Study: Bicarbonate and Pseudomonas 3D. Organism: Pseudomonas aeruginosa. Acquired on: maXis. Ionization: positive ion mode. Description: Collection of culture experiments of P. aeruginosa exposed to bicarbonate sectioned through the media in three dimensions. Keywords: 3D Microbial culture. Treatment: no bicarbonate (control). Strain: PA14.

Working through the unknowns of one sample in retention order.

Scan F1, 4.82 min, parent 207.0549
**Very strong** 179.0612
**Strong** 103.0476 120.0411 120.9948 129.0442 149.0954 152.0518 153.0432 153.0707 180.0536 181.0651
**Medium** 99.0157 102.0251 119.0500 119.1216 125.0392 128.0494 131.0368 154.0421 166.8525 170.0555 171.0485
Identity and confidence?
Tentative composition C13H7N2O+. Some main peaks are unassigned, so the spectrum may be mixed.

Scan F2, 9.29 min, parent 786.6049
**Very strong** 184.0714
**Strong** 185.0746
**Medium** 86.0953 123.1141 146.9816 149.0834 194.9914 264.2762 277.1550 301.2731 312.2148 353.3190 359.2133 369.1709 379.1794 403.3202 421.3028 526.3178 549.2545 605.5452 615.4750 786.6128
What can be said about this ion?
Tentative composition C44H85NO8P+.
Peak formulas, by exact mass: 86.0953: C5H12N+ | 184.0714: C9H12O4+• | 277.1550: C13H26O4P+ | 301.2731: C18H37O3+ | 312.2148: C17H30NO4+ | 353.3190: C26H41+ | 403.3202: C26H43O3+ | 615.4750: C35H68O6P+

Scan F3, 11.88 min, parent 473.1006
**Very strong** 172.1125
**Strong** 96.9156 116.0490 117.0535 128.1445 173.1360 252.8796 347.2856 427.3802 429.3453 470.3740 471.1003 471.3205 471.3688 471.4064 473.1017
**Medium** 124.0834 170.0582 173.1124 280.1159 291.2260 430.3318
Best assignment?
Low-mass fragments fit 172.1125 C12H14N+, 117.0535 C5H9O3+, 116.0490 C8H6N+.
